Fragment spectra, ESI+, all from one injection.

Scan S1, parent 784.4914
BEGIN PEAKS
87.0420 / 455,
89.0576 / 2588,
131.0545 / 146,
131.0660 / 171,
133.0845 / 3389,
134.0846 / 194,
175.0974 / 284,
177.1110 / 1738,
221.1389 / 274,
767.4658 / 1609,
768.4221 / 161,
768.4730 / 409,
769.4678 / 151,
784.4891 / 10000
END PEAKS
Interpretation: Tentative composition C34H74NO18+. A better scan would help confirm this. Eluted at 3.2 min.

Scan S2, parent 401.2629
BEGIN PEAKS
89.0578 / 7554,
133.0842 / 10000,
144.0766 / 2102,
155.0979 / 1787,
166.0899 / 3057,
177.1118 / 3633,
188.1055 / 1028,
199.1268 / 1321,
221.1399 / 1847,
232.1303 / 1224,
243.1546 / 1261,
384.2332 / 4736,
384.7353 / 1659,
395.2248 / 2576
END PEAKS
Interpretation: Tentative composition C20H37N2O6+. A better scan would help confirm this. Much of the strong signal is not assigned to this ion. Eluted at 3.2 min.

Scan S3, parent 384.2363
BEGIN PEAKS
80.0529 / 1163,
89.0580 / 9077,
90.0614 / 465,
102.0667 / 1791,
124.0798 / 2290,
133.0848 / 10000,
134.0875 / 528,
146.0934 / 1019,
155.0976 / 4800,
164.1012 / 521,
177.1112 / 6221,
199.1272 / 1326,
221.1389 / 1588 "C10H21O5+",
243.1483 / 594
END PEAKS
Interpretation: Tentative composition C20H34NO6+. A better scan would help confirm this. Eluted at 3.2 min.

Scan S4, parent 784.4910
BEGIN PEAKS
87.0415 / 253,
89.0585 / 2311 "C4H9O2+ from *CCOCCO",
90.0607 / 217,
131.0696 / 257 "C6H11O3+",
133.0852 / 4475,
135.0888 / 233,
175.0966 / 325 "C8H15O4+",
177.1132 / 1577,
221.1360 / 518,
767.4617 / 1344 "C34H71O18+ (loss of NH3)",
768.4559 / 554 "C33H70NO18+ (loss of CH4)",
768.5201 / 373,
782.4380 / 225,
784.4915 / 10000 "precursor"
END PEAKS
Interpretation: Likely HO-PEG17-OH, OCCOCCOCCOCCOCCOCCOCCOCCOCCOCCOCCOCCOCCOCCOCCOCCOCCO (C34H70O18, [M+NH4]+). Class: Organooxygen compounds. Eluted at 3.2 min.
Candidates for C34H70O18 [M+NH4]+, with the chance of each: HO-PEG17-OH, OCCOCCOCCOCCOCCOCCOCCOCCOCCOCCOCCOCCOCCOCCOCCOCCOCCO 0.79; something else 0.21

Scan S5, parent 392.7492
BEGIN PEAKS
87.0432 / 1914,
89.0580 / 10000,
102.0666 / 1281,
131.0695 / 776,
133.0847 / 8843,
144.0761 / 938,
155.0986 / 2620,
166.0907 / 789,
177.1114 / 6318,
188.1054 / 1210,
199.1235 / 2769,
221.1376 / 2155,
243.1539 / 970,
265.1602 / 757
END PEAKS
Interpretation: Small ions: 144.0761 C5H10N3O2+, 87.0432 C4H7O2+. Eluted at 3.2 min.

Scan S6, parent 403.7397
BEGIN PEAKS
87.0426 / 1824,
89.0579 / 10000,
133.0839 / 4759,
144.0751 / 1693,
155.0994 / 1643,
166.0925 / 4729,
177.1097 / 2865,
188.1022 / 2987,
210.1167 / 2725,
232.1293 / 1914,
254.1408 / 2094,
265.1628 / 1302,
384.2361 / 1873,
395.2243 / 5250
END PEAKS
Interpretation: Unassigned. Eluted at 3.2 min.

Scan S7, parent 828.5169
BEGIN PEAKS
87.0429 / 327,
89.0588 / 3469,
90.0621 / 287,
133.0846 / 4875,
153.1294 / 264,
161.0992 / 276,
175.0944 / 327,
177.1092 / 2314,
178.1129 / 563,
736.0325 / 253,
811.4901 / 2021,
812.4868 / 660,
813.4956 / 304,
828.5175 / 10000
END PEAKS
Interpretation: Tentative composition C36H78NO19+. A better scan would help confirm this. Eluted at 3.3 min.

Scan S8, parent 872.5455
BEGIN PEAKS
87.0447 / 763 "C4H7O2+",
89.0585 / 3208 "C4H9O2+ from *CCOCCO",
133.0858 / 2445,
134.0893 / 717,
145.0687 / 280,
177.1108 / 1348,
221.1396 / 335 "C13H19NO2+•",
223.9106 / 296,
367.0113 / 296,
536.6473 / 312,
699.2177 / 397,
855.5161 / 895 "C38H79O20+ (loss of NH3)",
856.5334 / 756,
872.5460 / 10000 "precursor"
END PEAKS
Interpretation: Likely OCCOCCOCCOCCOCCOCCOCCOCCOCCOCCOCCOCCOCCOCCOCCOCCOCCOCCOCCO (C38H78O20, [M+NH4]+). Eluted at 3.3 min.
Candidates for C38H78O20 [M+NH4]+, with the chance of each: OCCOCCOCCOCCOCCOCCOCCOCCOCCOCCOCCOCCOCCOCCOCCOCCOCCOCCOCCO 0.73; something else 0.27

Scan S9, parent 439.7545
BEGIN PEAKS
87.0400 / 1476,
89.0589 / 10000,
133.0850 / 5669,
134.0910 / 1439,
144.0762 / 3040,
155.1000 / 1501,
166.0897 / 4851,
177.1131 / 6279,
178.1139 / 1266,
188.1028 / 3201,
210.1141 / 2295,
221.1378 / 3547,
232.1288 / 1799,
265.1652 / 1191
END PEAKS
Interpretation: Small ions: 144.0762 C5H10N3O2+, 89.0589 C4H9O2+. Possible markers: 89.0589 (polyethylene glycol unit). Eluted at 3.3 min.

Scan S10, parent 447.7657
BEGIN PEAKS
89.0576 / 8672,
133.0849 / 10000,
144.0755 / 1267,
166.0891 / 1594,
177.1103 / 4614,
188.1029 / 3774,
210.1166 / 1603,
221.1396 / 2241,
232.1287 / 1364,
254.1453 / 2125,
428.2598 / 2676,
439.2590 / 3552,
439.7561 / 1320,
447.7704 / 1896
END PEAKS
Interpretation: Small ions: 144.0755 C5H10N3O2+. Eluted at 3.3 min.

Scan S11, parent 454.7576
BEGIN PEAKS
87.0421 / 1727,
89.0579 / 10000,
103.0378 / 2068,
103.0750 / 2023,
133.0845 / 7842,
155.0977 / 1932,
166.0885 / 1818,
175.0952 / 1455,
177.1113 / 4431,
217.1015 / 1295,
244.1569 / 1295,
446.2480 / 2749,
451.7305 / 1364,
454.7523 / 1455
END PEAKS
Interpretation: Small ions: 103.0378 C4H7O3+. Eluted at 3.3 min.

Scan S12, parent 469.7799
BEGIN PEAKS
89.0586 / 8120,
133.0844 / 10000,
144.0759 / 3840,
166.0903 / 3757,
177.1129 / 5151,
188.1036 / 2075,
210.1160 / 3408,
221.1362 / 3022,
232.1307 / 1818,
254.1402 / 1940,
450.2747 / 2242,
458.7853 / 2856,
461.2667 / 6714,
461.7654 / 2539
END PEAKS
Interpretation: Small ions: 144.0759 C5H10N3O2+, 89.0586 C4H9O2+. Possible markers: 89.0586 (polyethylene glycol unit). Eluted at 3.4 min.

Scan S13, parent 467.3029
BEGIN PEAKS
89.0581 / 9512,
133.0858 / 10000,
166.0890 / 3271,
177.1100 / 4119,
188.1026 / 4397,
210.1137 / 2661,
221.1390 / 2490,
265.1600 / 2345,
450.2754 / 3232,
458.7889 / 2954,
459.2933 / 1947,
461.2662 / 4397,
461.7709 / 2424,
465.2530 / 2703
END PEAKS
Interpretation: Tentative composition C26H43O7+. A better scan would help confirm this. Much of the strong signal is not assigned to this ion. Eluted at 3.4 min.

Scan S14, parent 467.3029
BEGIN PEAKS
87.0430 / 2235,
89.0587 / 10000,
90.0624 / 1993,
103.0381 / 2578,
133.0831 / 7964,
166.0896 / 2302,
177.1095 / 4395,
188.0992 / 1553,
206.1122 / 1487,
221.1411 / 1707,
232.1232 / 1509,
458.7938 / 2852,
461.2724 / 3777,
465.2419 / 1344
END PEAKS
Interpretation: Tentative composition C26H43O7+. A better scan would help confirm this. Much of the strong signal is not assigned to this ion. Eluted at 3.4 min.

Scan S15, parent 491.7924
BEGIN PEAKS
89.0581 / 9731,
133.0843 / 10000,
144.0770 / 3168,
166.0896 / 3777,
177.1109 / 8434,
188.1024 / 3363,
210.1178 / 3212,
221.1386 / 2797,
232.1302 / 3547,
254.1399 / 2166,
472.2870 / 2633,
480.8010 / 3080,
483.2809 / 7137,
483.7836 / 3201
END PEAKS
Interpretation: Not annotated. Eluted at 3.4 min.

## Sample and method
Mass spectrometer: maXis
Study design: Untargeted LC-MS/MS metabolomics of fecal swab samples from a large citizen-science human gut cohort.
Sample: run type: blank
Title: AmericanGut3K dataset
